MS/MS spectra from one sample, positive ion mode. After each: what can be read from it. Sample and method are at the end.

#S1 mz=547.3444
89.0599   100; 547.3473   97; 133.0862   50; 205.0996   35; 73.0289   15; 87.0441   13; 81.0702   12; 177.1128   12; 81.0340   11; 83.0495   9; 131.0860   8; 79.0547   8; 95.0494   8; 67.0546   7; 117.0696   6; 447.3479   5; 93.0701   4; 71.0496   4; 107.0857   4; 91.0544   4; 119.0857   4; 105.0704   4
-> C26H52NaO10+; most likely C26H52O10 as [M+Na]+. No structure assigned. This ion alone may not settle the call. Eluted at 302 s.
Peak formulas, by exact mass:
- 547.3473 C26H52NaO10+ precursor
- 131.0860 C10H11+
- 117.0696 C9H9+
- 107.0857 C8H11+
- 95.0494 C6H7O+
- 93.0701 C7H9+
- 89.0599 C4H9O2+
- 87.0441 C4H7O2+
- 83.0495 C5H7O+
- 81.0702 C6H9+
- 81.0340 C5H5O+
- 79.0547 C6H7+
- 73.0289 C3H5O2+
- 71.0496 C4H7O+
- 67.0546 C5H7+

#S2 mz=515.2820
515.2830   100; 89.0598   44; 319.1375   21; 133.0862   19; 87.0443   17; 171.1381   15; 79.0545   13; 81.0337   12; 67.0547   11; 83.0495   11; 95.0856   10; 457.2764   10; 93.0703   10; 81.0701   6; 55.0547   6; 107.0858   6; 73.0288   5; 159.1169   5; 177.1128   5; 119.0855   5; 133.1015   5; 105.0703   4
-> Best ion formula, uncertain: C24H44NaO10+. This ion alone may not settle the call. Eluted at 302 s.
Peak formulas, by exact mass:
- 515.2830 C24H44NaO10+ precursor
- 457.2764 C22H42NaO8+
- 319.1375 C12H24NaO8+
- 171.1381 C10H19O2+
- 159.1169 C12H15+
- 119.0855 C9H11+
- 107.0858 C8H11+
- 105.0703 C8H9+
- 95.0856 C7H11+
- 93.0703 C7H9+
- 89.0598 C4H9O2+
- 87.0443 C4H7O2+
- 83.0495 C5H7O+
- 81.0701 C6H9+
- 81.0337 C5H5O+
- 79.0545 C6H7+
- 73.0288 C3H5O2+
- 67.0547 C5H7+
- 55.0547 C4H7+

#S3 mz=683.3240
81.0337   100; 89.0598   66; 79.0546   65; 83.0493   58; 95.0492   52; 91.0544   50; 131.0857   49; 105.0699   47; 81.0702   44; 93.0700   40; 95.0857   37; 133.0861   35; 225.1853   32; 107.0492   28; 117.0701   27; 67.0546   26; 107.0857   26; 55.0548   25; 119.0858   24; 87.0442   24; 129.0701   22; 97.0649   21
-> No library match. Formula candidates: C32H52NaO14+ (100% of fragment height). Fragments with one fitting formula: 131.0857 C10H11+, 129.0701 C10H9+, 119.0858 C9H11+, 117.0701 C9H9+, 107.0857 C8H11+, 107.0492 C7H7O+, 105.0699 C8H9+, 97.0649 C6H9O+, 95.0857 C7H11+, 95.0492 C6H7O+, 93.0700 C7H9+, 91.0544 C7H7+, 89.0598 C4H9O2+, 87.0442 C4H7O2+, 83.0493 C5H7O+, 81.0702 C6H9+, 81.0337 C5H5O+, 79.0546 C6H7+, 67.0546 C5H7+, 55.0548 C4H7+. Possible markers: 91.0544 (benzyl or tropylium), 89.0598 (polyethylene glycol unit). Eluted at 303 s.

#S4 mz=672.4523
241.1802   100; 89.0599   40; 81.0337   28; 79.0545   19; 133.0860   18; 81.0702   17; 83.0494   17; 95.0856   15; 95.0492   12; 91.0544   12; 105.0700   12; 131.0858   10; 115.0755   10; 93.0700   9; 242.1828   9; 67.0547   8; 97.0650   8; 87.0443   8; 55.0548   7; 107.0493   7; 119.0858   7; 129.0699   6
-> C32H66NO13+; most likely C32H62O13 as [M+NH4]+. No structure assigned. Eluted at 303 s.
Peak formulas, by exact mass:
- 241.1802 C14H25O3+
- 131.0858 C10H11+
- 129.0699 C10H9+
- 119.0858 C9H11+
- 115.0755 C6H11O2+
- 107.0493 C7H7O+
- 105.0700 C8H9+
- 97.0650 C6H9O+
- 95.0856 C7H11+
- 95.0492 C6H7O+
- 93.0700 C7H9+
- 91.0544 C7H7+
- 89.0599 C4H9O2+
- 87.0443 C4H7O2+
- 83.0494 C5H7O+
- 81.0702 C6H9+
- 81.0337 C5H5O+
- 79.0545 C6H7+
- 67.0547 C5H7+
- 55.0548 C4H7+

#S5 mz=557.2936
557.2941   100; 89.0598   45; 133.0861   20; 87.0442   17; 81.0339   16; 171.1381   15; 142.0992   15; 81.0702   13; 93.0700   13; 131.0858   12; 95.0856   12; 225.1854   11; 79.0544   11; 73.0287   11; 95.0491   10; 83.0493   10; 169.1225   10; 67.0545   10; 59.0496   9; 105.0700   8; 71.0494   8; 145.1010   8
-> Best ion formula, uncertain: C28H45O11+. A better scan would help confirm this. Eluted at 303 s.
Peak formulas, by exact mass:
- 557.2941 C28H45O11+ precursor
- 225.1854 C14H25O2+
- 171.1381 C10H19O2+
- 169.1225 C10H17O2+
- 145.1010 C11H13+
- 131.0858 C10H11+
- 105.0700 C8H9+
- 95.0856 C7H11+
- 95.0491 C6H7O+
- 93.0700 C7H9+
- 89.0598 C4H9O2+
- 87.0442 C4H7O2+
- 83.0493 C5H7O+
- 81.0702 C6H9+
- 81.0339 C5H5O+
- 79.0544 C6H7+
- 73.0287 C3H5O2+
- 71.0494 C4H7O+
- 67.0545 C5H7+
- 59.0496 C3H7O+

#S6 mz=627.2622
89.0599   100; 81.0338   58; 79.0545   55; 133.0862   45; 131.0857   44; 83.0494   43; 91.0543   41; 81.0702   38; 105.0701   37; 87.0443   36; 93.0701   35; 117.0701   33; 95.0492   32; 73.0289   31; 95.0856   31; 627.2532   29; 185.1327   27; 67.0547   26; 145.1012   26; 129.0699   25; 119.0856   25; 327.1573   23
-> Best ion formula, uncertain: C28H44NaO14+. This ion alone may not settle the call. Eluted at 304 s.
Peak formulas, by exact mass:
- 327.1573 C18H24NaO4+
- 185.1327 C14H17+
- 145.1012 C11H13+
- 131.0857 C10H11+
- 129.0699 C10H9+
- 119.0856 C9H11+
- 117.0701 C9H9+
- 105.0701 C8H9+
- 95.0856 C7H11+
- 95.0492 C6H7O+
- 93.0701 C7H9+
- 91.0543 C7H7+
- 89.0599 C4H9O2+
- 87.0443 C4H7O2+
- 83.0494 C5H7O+
- 81.0702 C6H9+
- 81.0338 C5H5O+
- 79.0545 C6H7+
- 73.0289 C3H5O2+
- 67.0547 C5H7+

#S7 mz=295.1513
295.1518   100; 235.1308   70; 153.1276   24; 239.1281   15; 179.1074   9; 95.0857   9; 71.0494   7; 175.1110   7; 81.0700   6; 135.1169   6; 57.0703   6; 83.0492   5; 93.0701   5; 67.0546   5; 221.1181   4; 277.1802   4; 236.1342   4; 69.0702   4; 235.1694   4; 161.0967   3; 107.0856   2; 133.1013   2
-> Best ion formula, uncertain: C11H23N2O7+. This spectrum alone may not be enough to confirm it. Eluted at 304 s.

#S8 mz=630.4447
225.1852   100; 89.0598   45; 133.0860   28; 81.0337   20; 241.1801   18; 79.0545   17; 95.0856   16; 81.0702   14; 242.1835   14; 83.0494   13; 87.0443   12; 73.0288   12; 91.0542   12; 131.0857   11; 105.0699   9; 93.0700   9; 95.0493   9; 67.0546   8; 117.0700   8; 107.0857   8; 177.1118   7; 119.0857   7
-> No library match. No confident formula. Fragments with one fitting formula: 131.0857 C10H11+, 119.0857 C9H11+, 117.0700 C9H9+, 107.0857 C8H11+, 105.0699 C8H9+, 95.0856 C7H11+, 95.0493 C6H7O+, 93.0700 C7H9+, 91.0542 C7H7+, 89.0598 C4H9O2+, 87.0443 C4H7O2+, 83.0494 C5H7O+, 81.0702 C6H9+, 81.0337 C5H5O+, 79.0545 C6H7+, 73.0288 C3H5O2+, 67.0546 C5H7+. Possible markers: 89.0598 (polyethylene glycol unit). Eluted at 304 s.

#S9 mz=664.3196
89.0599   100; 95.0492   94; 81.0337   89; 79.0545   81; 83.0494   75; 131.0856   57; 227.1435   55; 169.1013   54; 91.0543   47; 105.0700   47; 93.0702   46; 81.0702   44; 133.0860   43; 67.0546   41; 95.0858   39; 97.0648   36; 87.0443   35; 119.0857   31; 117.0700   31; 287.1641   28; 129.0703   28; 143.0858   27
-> C30H50NO15+; most likely C30H46O15 as [M+NH4]+. No structure assigned. A better scan would help confirm this. Eluted at 305 s.
Peak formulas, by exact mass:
- 287.1641 C18H23O3+
- 227.1435 C16H19O+
- 169.1013 C13H13+
- 143.0858 C11H11+
- 131.0856 C10H11+
- 129.0703 C10H9+
- 119.0857 C9H11+
- 117.0700 C9H9+
- 105.0700 C8H9+
- 97.0648 C6H9O+
- 95.0858 C7H11+
- 95.0492 C6H7O+
- 93.0702 C7H9+
- 91.0543 C7H7+
- 89.0599 C4H9O2+
- 87.0443 C4H7O2+
- 83.0494 C5H7O+
- 81.0702 C6H9+
- 81.0337 C5H5O+
- 79.0545 C6H7+
- 67.0546 C5H7+

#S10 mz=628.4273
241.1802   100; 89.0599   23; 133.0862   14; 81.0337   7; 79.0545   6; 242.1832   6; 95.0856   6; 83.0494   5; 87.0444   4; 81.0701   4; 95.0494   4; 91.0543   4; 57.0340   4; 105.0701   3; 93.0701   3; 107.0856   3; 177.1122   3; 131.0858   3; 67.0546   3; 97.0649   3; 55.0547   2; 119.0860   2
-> C30H62NO12+; most likely C30H58O12 as [M+NH4]+. No structure assigned. Eluted at 305 s.
Peak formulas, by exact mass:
- 241.1802 C14H25O3+
- 95.0856 C7H11+
- 89.0599 C4H9O2+
- 87.0444 C4H7O2+
- 83.0494 C5H7O+
- 81.0701 C6H9+
- 81.0337 C5H5O+
- 79.0545 C6H7+

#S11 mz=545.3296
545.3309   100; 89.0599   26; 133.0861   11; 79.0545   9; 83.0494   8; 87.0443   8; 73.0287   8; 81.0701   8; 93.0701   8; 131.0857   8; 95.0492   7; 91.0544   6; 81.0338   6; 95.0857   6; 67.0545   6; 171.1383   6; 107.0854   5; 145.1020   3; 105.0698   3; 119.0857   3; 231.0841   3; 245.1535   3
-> Best ion formula, uncertain: C26H50NaO10+. This ion alone may not settle the call. Eluted at 305 s.
Peak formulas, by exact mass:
- 545.3309 C26H50NaO10+ precursor
- 245.1535 C16H21O2+
- 231.0841 C8H16NaO6+
- 171.1383 C10H19O2+
- 145.1020 C11H13+
- 131.0857 C10H11+
- 119.0857 C9H11+
- 107.0854 C8H11+
- 105.0698 C8H9+
- 95.0857 C7H11+
- 95.0492 C6H7O+
- 93.0701 C7H9+
- 91.0544 C7H7+
- 89.0599 C4H9O2+
- 87.0443 C4H7O2+
- 83.0494 C5H7O+
- 81.0701 C6H9+
- 81.0338 C5H5O+
- 79.0545 C6H7+
- 73.0287 C3H5O2+
- 67.0545 C5H7+

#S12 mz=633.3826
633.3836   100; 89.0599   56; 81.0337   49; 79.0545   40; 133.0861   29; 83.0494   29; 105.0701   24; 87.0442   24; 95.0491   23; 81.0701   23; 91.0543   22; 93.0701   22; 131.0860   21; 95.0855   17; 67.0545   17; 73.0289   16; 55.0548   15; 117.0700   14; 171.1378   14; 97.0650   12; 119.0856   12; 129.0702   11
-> C30H58NaO12+; most likely C30H58O12 as [M+Na]+. No structure assigned. This ion alone may not settle the call. Eluted at 306 s.
Peak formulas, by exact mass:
- 633.3836 C30H58NaO12+ precursor
- 171.1378 C10H19O2+
- 131.0860 C10H11+
- 129.0702 C10H9+
- 119.0856 C9H11+
- 117.0700 C9H9+
- 105.0701 C8H9+
- 97.0650 C6H9O+
- 95.0855 C7H11+
- 95.0491 C6H7O+
- 93.0701 C7H9+
- 91.0543 C7H7+
- 89.0599 C4H9O2+
- 87.0442 C4H7O2+
- 83.0494 C5H7O+
- 81.0701 C6H9+
- 81.0337 C5H5O+
- 79.0545 C6H7+
- 73.0289 C3H5O2+
- 67.0545 C5H7+
- 55.0548 C4H7+

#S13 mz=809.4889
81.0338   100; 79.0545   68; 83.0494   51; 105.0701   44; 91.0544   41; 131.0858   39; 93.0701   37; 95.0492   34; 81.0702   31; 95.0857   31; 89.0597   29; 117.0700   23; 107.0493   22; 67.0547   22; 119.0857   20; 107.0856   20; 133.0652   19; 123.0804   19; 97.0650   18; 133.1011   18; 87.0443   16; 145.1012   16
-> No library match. No confident formula. Fragments with one fitting formula: 145.1012 C11H13+, 131.0858 C10H11+, 123.0804 C8H11O+, 119.0857 C9H11+, 117.0700 C9H9+, 107.0856 C8H11+, 107.0493 C7H7O+, 105.0701 C8H9+, 97.0650 C6H9O+, 95.0857 C7H11+, 95.0492 C6H7O+, 93.0701 C7H9+, 91.0544 C7H7+, 89.0597 C4H9O2+, 87.0443 C4H7O2+, 83.0494 C5H7O+, 81.0702 C6H9+, 81.0338 C5H5O+, 79.0545 C6H7+, 67.0547 C5H7+. Possible markers: 91.0544 (benzyl or tropylium), 89.0597 (polyethylene glycol unit). Eluted at 306 s.

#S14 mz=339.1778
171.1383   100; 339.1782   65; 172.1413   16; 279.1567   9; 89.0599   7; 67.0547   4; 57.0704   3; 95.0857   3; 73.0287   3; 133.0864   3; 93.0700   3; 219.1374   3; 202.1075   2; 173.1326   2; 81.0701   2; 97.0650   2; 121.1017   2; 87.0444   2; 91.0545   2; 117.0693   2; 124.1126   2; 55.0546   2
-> Best ion formula, uncertain: C16H28NaO6+. Eluted at 307 s.
Peak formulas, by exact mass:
- 339.1782 C16H28NaO6+ precursor
- 279.1567 C14H24NaO4+
- 171.1383 C10H19O2+
- 89.0599 C4H9O2+

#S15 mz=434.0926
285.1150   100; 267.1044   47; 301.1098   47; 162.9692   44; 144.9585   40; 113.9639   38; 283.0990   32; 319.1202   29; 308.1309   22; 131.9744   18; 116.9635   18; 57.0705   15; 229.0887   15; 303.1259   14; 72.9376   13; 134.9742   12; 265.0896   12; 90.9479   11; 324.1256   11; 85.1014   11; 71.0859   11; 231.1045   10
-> Likely iron adduct ion: FeC16H28NO7S+. Eluted at 308 s.

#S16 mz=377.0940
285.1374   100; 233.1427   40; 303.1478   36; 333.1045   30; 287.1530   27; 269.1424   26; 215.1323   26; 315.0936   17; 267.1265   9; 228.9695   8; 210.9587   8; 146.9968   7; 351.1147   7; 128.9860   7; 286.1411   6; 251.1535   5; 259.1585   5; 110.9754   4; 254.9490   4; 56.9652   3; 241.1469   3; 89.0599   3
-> Likely calcium adduct ion: CaC14H25O7S+. Eluted at 308 s.

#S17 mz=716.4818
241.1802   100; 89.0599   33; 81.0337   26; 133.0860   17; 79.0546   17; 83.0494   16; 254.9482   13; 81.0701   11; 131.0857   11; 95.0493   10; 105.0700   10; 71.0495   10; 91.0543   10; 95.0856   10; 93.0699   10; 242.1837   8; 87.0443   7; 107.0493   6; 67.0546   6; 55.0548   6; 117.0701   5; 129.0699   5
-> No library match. Formula candidates: C38H67N3NaO8+ (95% of fragment height). If right, neutral C38H67N3O8, [M+Na]+. Assuming C38H67N3NaO8+: assigned ions: 241.1802 C14H25O3+, 131.0857 C10H11+, 129.0699 C10H9+, 117.0701 C9H9+, 107.0493 C7H7O+, 105.0700 C8H9+, 95.0856 C7H11+, 95.0493 C6H7O+, 93.0699 C7H9+, 91.0543 C7H7+, 87.0443 C4H7O2+, 83.0494 C5H7O+, 81.0701 C6H9+, 81.0337 C5H5O+, 79.0546 C6H7+, 71.0495 C4H7O+, 67.0546 C5H7+, 55.0548 C4H7+. Eluted at 309 s.

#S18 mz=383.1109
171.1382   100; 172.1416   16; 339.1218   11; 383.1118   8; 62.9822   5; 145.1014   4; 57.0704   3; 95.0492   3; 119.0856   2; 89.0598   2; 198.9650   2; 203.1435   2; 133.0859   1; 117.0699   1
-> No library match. Formula candidates: C14H24O10P+ (76% of fragment height). Mass differences fit CO2 to 339.1218. Fragments with one fitting formula: 171.1382 C10H19O2+. Eluted at 309 s.

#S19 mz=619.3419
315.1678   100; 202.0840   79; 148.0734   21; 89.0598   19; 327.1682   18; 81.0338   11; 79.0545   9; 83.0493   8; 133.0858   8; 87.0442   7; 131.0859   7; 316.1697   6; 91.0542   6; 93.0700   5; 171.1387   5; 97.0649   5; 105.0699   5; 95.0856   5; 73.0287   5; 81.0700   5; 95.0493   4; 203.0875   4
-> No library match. No confident formula. Fragments with one fitting formula: 171.1387 C10H19O2+, 131.0859 C10H11+, 93.0700 C7H9+, 91.0542 C7H7+, 89.0598 C4H9O2+, 87.0442 C4H7O2+, 83.0493 C5H7O+, 81.0338 C5H5O+, 79.0545 C6H7+. Possible markers: 89.0598 (polyethylene glycol unit). Eluted at 309 s.

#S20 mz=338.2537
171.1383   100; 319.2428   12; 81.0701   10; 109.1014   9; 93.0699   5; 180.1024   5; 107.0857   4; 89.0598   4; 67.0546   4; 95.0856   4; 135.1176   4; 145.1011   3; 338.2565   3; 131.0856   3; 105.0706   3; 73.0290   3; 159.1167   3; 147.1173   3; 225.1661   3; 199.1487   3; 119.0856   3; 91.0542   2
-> Best ion formula, uncertain: C16H36NO6+. Eluted at 309 s.
Peak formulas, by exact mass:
- 338.2565 C16H36NO6+ precursor
- 180.1024 C10H14NO2+
- 171.1383 C10H19O2+
- 109.1014 C8H13+
- 107.0857 C8H11+
- 93.0699 C7H9+
- 89.0598 C4H9O2+
- 81.0701 C6H9+
Chance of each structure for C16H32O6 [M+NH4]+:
- 18% CCCCC(CC)C(=O)OCCOCCOCCOCCO
- 13% 2-[2-[2-(2-hydroxyethoxy)ethoxy]ethoxy]ethyl octanoate, CCCCCCCC(=O)OCCOCCOCCOCCO
- 69% not listed

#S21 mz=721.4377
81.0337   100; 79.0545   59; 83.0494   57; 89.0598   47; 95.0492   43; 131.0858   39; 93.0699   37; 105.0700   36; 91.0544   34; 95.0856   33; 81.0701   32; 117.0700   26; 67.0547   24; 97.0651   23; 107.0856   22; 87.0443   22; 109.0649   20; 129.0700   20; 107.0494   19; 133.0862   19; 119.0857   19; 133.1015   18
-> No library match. Formula candidates: C36H65O14+ (100% of fragment height). Fragments with one fitting formula: 131.0858 C10H11+, 129.0700 C10H9+, 119.0857 C9H11+, 117.0700 C9H9+, 109.0649 C7H9O+, 107.0856 C8H11+, 107.0494 C7H7O+, 105.0700 C8H9+, 97.0651 C6H9O+, 95.0856 C7H11+, 95.0492 C6H7O+, 93.0699 C7H9+, 91.0544 C7H7+, 89.0598 C4H9O2+, 87.0443 C4H7O2+, 83.0494 C5H7O+, 81.0701 C6H9+, 81.0337 C5H5O+, 79.0545 C6H7+, 67.0547 C5H7+. Possible markers: 91.0544 (benzyl or tropylium), 89.0598 (polyethylene glycol unit). Eluted at 310 s.

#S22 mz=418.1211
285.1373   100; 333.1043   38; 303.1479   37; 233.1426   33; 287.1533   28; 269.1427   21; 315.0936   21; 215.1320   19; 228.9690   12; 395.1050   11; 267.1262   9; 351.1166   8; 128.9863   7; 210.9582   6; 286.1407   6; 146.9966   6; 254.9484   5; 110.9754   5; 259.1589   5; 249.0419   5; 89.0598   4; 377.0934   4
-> Likely metal adduct ion. Eluted at 310 s.

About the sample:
Organism or sample type: Homo sapiens
MS platform: Q Exactive
Study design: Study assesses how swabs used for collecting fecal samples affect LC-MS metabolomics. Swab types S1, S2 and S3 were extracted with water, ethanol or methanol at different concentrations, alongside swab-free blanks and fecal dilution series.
Sample metadata: method: C18 RP-UHPLC Q Exactive positive; material: feces; extract: 100% water; swab type: S1
Dataset: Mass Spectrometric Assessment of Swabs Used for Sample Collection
Tags: Swab, metabolomics, GNPS, feces
